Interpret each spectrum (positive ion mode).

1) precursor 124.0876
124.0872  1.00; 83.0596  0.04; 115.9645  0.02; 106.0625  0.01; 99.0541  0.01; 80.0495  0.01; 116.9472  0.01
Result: Ion formula C6H10N3+; adduct and structure open. This scan alone may not settle the call. RT 490 s.

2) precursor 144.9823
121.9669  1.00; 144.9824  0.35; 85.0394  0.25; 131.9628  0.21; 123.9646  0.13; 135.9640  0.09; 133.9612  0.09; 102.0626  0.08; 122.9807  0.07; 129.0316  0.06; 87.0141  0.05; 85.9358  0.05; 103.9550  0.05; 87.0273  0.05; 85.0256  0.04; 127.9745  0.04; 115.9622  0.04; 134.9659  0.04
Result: Likely inorganic or metal-containing ion. Confidence 0.80. RT 501 s.

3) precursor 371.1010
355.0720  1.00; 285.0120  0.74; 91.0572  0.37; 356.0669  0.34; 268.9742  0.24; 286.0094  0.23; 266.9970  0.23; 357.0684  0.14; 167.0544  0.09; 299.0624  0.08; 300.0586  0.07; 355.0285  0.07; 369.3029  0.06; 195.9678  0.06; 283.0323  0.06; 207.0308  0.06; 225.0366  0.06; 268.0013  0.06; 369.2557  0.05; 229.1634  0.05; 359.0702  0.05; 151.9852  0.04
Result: Likely siloxane background ion. Confidence 0.95. RT 526 s.

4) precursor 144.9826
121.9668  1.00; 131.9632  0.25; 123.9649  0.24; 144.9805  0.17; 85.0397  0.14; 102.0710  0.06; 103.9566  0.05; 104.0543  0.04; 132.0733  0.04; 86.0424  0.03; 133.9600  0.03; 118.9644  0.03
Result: Likely inorganic or metal-containing ion. Confidence 0.80. RT 533 s.

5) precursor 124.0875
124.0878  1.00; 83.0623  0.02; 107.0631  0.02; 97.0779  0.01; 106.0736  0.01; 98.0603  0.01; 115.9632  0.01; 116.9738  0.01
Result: Ion formula probably C6H10N3+. This scan alone may not settle the call. RT 554 s.

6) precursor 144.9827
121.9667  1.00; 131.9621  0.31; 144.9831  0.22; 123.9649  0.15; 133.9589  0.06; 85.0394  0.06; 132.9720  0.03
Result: Likely inorganic or metal-containing ion. Confidence 0.80. RT 565 s.

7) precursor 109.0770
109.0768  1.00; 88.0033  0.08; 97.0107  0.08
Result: Ion formula probably C6H9N2+. RT 570 s.

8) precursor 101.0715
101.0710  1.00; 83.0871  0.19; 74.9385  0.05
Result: Ion formula probably C4H9N2O+. This scan alone may not settle the call. RT 570 s.

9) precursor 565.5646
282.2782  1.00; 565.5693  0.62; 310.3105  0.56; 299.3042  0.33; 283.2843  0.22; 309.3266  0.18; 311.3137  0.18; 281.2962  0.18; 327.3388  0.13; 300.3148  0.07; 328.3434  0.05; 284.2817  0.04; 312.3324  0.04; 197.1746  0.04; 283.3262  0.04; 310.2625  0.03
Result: Likely N-[2-(hexadecanoylamino)ethyl]octadecanamide, CCCCCCCCCCCCCCCCCC(=O)NCCNC(=O)CCCCCCCCCCCCCCC or a close isomer (C36H72N2O2, [M+H]+). Confidence 0.72. RT 571 s.
Chance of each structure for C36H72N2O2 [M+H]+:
- N-[2-(hexadecanoylamino)ethyl]octadecanamide, CCCCCCCCCCCCCCCCCC(=O)NCCNC(=O)CCCCCCCCCCCCCCC (72%)
- something else (28%)
Peaks:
- 281.2962 C18H37N2+
- 282.2782 C18H36NO+
- 299.3042 C18H39N2O+
- 309.3266 C20H41N2+
- 310.3105 C20H40NO+
- 565.5693 C36H73N2O2+ precursor

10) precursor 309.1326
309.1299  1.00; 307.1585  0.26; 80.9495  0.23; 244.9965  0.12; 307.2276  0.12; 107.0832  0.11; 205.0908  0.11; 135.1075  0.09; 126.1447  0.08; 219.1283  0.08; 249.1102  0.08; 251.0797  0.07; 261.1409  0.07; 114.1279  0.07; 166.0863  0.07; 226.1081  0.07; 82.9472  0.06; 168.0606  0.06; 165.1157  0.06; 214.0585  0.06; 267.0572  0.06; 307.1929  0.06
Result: Precursor loses C2H4O2 to 249.1102. Small ions: 114.1279 C7H16N+. No formula scored well. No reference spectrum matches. RT 577 s.

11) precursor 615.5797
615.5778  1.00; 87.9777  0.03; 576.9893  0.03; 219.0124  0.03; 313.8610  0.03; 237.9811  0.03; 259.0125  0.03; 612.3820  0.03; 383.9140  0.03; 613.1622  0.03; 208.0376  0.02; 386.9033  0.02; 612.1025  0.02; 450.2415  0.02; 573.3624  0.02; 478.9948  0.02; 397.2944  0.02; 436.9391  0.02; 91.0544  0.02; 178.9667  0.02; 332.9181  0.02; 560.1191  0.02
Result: Ion formula C38H76N2NaO2+; adduct and structure open. This ion alone may not settle the call. RT 587 s.

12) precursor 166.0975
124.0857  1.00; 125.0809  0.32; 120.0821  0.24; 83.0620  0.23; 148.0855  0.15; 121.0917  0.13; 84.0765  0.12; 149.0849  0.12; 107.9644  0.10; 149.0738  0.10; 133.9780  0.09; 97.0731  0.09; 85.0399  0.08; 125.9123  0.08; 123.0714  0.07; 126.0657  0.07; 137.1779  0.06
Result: Precursor loses H2O to 148.0855, C2H2O to 124.0857. Small ions: 85.0399 C3H5N2O+. No formula scored well. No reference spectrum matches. RT 589 s.

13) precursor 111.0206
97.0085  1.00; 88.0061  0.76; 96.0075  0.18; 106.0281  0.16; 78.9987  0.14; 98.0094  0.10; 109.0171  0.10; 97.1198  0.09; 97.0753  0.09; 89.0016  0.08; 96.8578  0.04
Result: No formula scored well. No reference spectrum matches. RT 591 s.

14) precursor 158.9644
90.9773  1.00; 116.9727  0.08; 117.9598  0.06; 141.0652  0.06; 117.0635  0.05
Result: Reads as salt cluster ion (C2H2O4Na3+). This scan alone may not settle the call. Confidence 0.92. RT 592 s.

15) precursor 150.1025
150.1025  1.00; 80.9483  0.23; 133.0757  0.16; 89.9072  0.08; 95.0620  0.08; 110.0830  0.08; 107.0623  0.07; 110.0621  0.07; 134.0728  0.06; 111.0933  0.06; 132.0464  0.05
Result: Likely formula C8H11N3 ([M+H]+, ion C8H12N3+). RT 594 s.

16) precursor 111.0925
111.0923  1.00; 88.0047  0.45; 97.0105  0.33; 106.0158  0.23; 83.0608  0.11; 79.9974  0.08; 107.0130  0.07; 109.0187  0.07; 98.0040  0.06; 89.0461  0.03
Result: Ion formula probably C6H11N2+. This scan alone may not settle the call. RT 594 s.

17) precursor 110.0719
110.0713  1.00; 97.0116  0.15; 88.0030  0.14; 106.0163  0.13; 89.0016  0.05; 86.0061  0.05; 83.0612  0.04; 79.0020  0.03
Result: Ion formula probably C5H8N3+. This scan alone may not settle the call. RT 595 s.

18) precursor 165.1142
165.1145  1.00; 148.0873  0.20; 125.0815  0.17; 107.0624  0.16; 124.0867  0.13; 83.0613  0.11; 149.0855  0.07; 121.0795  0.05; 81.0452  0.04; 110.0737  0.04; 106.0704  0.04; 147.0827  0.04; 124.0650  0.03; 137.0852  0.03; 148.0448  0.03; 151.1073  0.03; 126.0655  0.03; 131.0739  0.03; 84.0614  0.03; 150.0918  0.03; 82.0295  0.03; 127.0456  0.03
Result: The ion at 83.0613 would be the monomer if this is a proton-bound dimer. Precursor loses NH3 to 148.0873. Small ions: 83.0613 C4H7N2+, 81.0452 C4H5N2+. No formula scored well. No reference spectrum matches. RT 600 s.

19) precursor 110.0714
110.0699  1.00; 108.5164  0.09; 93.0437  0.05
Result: Ion formula C5H8N3+; adduct and structure open. This scan alone may not settle the call. RT 600 s.

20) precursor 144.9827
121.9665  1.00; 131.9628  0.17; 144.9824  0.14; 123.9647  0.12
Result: Likely inorganic or metal-containing ion. Confidence 0.80. RT 600 s.

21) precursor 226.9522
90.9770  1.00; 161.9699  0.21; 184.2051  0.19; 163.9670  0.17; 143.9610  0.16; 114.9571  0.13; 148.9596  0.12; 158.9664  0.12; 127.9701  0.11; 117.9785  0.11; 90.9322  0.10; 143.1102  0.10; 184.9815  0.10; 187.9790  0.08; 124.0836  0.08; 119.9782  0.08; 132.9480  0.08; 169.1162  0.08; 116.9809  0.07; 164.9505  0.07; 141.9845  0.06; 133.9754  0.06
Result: Likely inorganic or metal-containing ion. This scan alone may not settle the call. Confidence 0.74. RT 601 s.

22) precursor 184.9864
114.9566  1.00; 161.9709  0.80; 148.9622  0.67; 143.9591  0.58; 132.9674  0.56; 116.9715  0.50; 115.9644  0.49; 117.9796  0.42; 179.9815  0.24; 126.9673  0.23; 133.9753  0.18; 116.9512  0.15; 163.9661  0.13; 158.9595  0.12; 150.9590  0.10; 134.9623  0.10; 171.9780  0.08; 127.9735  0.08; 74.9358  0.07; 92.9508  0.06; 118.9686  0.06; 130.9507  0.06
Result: Likely inorganic or metal-containing ion. Confidence 0.80. RT 601 s.

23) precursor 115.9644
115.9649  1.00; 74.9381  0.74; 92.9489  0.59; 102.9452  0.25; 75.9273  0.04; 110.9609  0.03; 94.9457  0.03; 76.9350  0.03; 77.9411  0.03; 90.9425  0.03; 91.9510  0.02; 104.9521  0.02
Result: Likely inorganic or metal-containing ion. Confidence 0.80. RT 601 s.

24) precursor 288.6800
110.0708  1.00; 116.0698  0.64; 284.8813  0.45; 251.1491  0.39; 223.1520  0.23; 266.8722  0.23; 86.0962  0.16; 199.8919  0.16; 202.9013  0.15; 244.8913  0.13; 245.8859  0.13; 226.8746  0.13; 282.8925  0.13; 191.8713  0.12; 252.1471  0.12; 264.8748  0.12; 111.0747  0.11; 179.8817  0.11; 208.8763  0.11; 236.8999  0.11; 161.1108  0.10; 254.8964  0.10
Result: Small ions: 86.0962 C5H12N+. Possible markers: 86.0962 (leucine or isoleucine immonium). No formula scored well. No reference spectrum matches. RT 601 s.

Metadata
Study organism: Homo sapiens
MS platform: maXis
Preparation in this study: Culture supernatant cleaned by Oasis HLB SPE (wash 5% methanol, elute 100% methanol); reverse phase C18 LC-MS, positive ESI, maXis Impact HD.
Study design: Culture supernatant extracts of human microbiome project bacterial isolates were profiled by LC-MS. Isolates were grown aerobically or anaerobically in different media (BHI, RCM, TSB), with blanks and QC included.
Run details: method: C18 reverse phase, positive ESI, maXis Impact HD; medium: tryptic soy broth; strain: Clostridium sp. HGF2; extract: SPE, 100% methanol elution; setting: anaerobic; material: culture supernatant
Title: HMP cultures full set
MassIVE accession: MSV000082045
